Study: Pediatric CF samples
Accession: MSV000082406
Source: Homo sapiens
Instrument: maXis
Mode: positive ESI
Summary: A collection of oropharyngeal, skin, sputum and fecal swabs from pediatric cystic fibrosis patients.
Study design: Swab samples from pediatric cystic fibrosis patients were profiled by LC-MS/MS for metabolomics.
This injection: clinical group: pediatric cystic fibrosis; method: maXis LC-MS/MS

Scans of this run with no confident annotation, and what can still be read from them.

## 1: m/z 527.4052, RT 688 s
91.0562 <7.0>
113.0957 <10.3> [C7H13O+]
119.0864 <7.3>
131.0860 <6.1> [C10H11+]
132.0892 <9.0>
133.1027 <47.2>
142.0803 <9.0>
159.1202 <7.9>
165.1306 <6.2>
177.1104 <9.0>
194.1223 <8.9>
215.1026 <100.0> [C12H16NaO2+]
216.1056 <6.9>
227.2001 <10.3> [C14H27O2+]
231.9903 <5.8>
233.1156 <21.7> [C14H17O3+]
243.1352 <31.0> [C14H20NaO2+]
257.0141 <5.8>
335.2825 <7.4>
524.5380 <7.6>
525.2675 <7.1>
527.4047 <91.2> [precursor]
Annotation: Best ion formula, uncertain: C32H56NaO4+. (p = 0.66)

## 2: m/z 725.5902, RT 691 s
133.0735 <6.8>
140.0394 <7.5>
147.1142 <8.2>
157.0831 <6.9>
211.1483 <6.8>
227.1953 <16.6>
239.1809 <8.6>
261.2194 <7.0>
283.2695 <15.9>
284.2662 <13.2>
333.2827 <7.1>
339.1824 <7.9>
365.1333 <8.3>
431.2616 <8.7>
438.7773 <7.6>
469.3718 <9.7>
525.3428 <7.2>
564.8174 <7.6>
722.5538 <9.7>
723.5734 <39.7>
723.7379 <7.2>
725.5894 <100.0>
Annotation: Best ion formula, uncertain: C41H82NaO8+. This ion alone may not settle the call.

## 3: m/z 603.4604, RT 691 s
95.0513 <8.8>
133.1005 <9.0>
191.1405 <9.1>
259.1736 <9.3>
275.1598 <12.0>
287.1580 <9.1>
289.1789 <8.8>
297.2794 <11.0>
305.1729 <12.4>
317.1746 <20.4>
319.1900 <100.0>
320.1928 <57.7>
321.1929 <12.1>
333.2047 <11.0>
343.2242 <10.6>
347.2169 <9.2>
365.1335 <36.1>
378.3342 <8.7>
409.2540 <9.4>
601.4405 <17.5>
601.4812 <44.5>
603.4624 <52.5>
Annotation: Best ion formula, uncertain: C37H63O6+.

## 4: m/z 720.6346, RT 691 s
87.0426 <6.0>
111.0891 <5.2>
111.1174 <5.3> [C8H15+]
125.1296 <5.7>
137.1366 <5.7>
140.1052 <5.1>
183.0980 <6.5>
239.1485 <6.2> [C10H23O6+]
255.2296 <12.2>
283.2620 <100.0> [C18H35O2+]
284.2747 <12.4>
309.2769 <11.1> [C20H37O2+]
325.2727 <21.1> [C20H37O3+]
337.1053 <9.9>
349.2863 <6.2> [C26H37+]
403.2722 <5.2>
411.3909 <6.7>
452.3960 <5.3>
627.8336 <5.1>
717.5601 <9.7>
718.5009 <10.6>
718.6005 <12.6>
Annotation: [M+NH4]+ of C41H82O8; a weak lead is CCCCCCCCCCCCCCCC(=O)OCCOCCOCCOCCOCCOCCOCCCCCCCCCCCCC or something close to it. This scan alone may not settle the call. (p = 0.59).
Ranked candidates for C41H82O8 [M+NH4]+: 59% CCCCCCCCCCCCCCCC(=O)OCCOCCOCCOCCOCCOCCOCCCCCCCCCCCCC; 41% not listed

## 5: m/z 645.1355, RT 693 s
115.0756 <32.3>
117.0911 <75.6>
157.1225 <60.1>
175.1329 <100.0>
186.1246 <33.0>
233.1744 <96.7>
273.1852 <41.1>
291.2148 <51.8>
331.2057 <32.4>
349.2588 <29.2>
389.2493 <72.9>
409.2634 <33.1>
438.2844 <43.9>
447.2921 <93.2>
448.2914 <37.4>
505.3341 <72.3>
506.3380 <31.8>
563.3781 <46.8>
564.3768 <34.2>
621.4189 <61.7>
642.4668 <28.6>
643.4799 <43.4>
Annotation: By mass alone: 157.1225 C9H17O2+, 117.0911 C6H13O2+, 115.0756 C6H11O2+.

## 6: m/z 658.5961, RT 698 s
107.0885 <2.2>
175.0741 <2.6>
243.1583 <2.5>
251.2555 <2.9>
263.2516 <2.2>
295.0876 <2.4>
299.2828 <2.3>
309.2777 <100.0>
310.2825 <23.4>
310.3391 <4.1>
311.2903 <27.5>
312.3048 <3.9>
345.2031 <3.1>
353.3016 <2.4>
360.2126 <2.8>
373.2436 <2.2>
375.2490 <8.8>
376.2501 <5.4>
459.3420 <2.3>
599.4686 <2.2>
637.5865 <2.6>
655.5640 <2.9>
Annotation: Formula candidates: C39H80NO6+ (score 0.11, explains 26%).

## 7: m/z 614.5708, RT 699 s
111.1181 <6.4>
134.1054 <5.7>
151.0975 <10.8>
217.1161 <5.2>
241.2210 <5.5>
283.2702 <6.3>
299.1555 <16.7>
300.1669 <9.1>
303.1956 <5.5>
304.1988 <7.0>
305.1422 <10.1>
305.1717 <26.1>
309.2780 <100.0> [C20H37O2+]
310.2798 <18.3>
311.2932 <34.2> [C20H39O2+]
327.1917 <7.2>
327.2210 <7.2>
329.2097 <8.8>
337.1016 <12.0>
411.3552 <6.8>
611.4681 <19.4>
612.4686 <12.5>
Annotation: Best ion formula, uncertain: C37H76NO5+.

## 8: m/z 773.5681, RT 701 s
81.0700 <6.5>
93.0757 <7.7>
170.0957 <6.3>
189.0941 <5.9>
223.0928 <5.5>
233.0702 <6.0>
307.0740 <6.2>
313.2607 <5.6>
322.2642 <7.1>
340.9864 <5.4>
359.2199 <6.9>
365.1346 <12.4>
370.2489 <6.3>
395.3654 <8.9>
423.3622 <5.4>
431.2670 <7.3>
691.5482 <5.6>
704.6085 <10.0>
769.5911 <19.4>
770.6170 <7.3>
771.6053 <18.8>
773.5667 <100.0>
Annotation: By mass alone: 170.0957 C12H12N+, 81.0700 C6H9+.

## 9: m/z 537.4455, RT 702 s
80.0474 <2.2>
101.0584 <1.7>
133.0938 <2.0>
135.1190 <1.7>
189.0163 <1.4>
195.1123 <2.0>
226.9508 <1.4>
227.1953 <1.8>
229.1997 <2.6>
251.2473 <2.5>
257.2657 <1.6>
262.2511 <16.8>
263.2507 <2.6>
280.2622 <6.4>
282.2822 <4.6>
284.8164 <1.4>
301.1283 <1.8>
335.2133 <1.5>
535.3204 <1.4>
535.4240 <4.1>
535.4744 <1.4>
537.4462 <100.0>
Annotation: Best ion formula, uncertain: C31H62NaO5+. This ion alone may not settle the call.

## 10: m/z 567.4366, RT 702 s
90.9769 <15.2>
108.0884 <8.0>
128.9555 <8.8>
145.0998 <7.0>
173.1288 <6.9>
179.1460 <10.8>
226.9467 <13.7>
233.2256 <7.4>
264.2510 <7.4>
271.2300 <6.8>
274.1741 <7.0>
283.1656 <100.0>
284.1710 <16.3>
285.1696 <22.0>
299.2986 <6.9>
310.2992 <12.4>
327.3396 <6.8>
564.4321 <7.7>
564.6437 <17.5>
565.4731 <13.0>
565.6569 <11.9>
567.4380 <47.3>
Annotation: Best ion formula, uncertain: C37H59O4+. This scan alone may not settle the call. Some main peaks are unassigned, so the spectrum may be mixed.

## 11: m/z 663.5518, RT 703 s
85.1019 <2.6>
119.0881 <2.8>
121.1032 <2.0>
141.0937 <2.0>
175.1110 <1.9> [C12H15O+]
195.1213 <4.3> [C8H19O5+]
227.1992 <26.4> [C14H27O2+]
228.2058 <3.9>
254.1010 <2.2>
259.1691 <2.1> [C17H23O2+]
309.2802 <3.5>
310.2808 <2.3>
311.2935 <14.3> [C20H39O2+]
312.2997 <2.3>
313.3048 <2.4>
325.1920 <5.7>
331.2261 <2.3> [C21H31O3+]
365.1336 <3.0>
376.2478 <3.2>
661.4688 <3.3>
661.5489 <4.2>
663.5537 <100.0>
Annotation: Best ion formula, uncertain: C41H75O6+. This scan alone may not settle the call. (p = 0.81)

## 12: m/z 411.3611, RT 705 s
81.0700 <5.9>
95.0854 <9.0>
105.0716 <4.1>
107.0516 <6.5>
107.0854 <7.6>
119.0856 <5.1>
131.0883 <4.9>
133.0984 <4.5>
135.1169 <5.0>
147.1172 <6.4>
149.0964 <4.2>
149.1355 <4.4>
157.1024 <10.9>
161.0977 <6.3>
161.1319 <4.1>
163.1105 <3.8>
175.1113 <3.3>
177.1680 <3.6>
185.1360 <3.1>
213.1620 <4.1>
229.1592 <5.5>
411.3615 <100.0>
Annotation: Best ion formula, uncertain: C29H47O+.

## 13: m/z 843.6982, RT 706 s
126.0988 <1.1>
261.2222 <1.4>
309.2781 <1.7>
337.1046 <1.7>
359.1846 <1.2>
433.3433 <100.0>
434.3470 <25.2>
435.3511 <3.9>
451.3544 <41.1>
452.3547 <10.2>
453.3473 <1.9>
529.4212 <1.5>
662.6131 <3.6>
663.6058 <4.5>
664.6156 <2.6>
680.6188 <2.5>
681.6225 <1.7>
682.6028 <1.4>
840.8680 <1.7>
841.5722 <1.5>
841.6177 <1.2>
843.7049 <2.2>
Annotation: Best ion formula, uncertain: C58H92NaO2+. (p = 0.85)

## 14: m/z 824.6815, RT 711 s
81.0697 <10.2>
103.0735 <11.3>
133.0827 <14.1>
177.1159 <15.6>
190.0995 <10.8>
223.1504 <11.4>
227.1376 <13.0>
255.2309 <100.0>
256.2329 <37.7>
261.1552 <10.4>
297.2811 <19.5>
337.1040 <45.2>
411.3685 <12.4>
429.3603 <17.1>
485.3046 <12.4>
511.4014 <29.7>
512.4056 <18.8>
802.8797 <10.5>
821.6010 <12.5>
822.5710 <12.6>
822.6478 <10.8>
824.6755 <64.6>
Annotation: By mass alone: 81.0697 C6H9+.

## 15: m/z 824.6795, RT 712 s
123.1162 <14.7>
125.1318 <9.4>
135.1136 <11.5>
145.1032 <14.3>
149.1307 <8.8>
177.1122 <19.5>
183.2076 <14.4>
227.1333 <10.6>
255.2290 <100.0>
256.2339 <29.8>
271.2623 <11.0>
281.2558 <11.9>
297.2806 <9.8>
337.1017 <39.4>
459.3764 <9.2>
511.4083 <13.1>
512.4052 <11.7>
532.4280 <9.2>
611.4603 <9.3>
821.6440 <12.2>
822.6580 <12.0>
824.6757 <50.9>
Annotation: By mass alone: 125.1318 C9H17+, 123.1162 C9H15+.

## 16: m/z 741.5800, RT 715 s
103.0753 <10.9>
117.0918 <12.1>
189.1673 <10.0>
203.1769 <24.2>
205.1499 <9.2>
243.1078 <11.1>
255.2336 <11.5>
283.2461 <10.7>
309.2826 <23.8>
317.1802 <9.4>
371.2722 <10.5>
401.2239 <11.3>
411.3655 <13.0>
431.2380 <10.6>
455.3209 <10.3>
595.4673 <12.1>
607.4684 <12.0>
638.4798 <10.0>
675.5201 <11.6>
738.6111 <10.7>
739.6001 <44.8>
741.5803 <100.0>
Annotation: By mass alone: 103.0753 C5H11O2+.

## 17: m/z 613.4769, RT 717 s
111.0776 <5.9>
123.0806 <5.5> [C8H11O+]
123.1147 <5.7>
135.1153 <12.2>
145.1050 <4.7>
147.1154 <6.9>
213.1690 <5.4>
282.2899 <4.6>
301.1753 <64.3>
302.1806 <10.0>
309.2769 <100.0> [C20H37O2+]
310.2815 <19.2>
311.2920 <18.2> [C20H39O2+]
312.2957 <13.9>
327.1927 <8.9>
329.2158 <7.4>
331.1740 <4.4>
333.2001 <5.0>
548.4791 <4.3>
610.5218 <6.1>
611.5150 <7.5>
613.4783 <22.1> [precursor]
Annotation: Best ion formula, uncertain: C39H65O5+. This scan alone may not settle the call. (p = 0.78)

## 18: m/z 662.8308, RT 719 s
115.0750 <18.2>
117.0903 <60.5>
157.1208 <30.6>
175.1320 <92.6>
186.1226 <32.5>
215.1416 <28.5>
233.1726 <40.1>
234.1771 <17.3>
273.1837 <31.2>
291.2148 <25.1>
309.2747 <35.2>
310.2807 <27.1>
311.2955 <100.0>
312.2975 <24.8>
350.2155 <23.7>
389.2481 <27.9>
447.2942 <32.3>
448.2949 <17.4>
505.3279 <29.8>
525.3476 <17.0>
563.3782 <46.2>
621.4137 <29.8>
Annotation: By mass alone: 115.0750 C6H11O2+.

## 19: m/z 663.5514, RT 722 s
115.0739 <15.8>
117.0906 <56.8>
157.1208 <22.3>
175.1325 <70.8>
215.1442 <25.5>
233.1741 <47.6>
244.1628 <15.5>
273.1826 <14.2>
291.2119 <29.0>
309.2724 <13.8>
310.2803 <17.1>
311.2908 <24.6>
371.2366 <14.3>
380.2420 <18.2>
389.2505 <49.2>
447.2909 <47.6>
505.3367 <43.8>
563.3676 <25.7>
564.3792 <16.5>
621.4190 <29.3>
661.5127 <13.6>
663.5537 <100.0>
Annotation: Best ion formula, uncertain: C41H75O6+. This scan alone may not settle the call. Some main peaks are unassigned, so the spectrum may be mixed.

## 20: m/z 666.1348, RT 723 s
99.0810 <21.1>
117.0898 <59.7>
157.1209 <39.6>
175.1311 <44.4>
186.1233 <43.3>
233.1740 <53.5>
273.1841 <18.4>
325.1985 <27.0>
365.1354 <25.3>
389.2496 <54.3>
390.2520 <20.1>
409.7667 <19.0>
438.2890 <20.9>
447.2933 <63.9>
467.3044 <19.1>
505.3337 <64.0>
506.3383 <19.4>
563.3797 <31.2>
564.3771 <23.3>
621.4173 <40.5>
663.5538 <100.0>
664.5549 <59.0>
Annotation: By mass alone: 99.0810 C6H11O+.

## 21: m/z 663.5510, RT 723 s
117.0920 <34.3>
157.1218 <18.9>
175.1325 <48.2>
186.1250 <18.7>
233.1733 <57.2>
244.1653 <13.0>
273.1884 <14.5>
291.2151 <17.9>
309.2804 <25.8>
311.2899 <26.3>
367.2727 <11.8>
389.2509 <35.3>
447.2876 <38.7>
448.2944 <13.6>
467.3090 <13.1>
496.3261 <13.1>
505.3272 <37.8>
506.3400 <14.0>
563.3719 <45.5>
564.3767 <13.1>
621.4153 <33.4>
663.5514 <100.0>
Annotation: Best ion formula, uncertain: C41H75O6+. This scan alone may not settle the call. Some main peaks are unassigned, so the spectrum may be mixed.

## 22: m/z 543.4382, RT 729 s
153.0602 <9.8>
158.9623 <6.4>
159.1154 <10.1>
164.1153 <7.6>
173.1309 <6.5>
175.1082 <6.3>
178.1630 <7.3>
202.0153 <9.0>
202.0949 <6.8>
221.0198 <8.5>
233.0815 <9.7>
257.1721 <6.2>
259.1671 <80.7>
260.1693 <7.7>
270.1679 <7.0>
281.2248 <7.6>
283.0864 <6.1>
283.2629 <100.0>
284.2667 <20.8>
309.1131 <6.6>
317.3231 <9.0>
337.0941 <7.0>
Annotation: Best ion formula, uncertain: C35H59O4+.
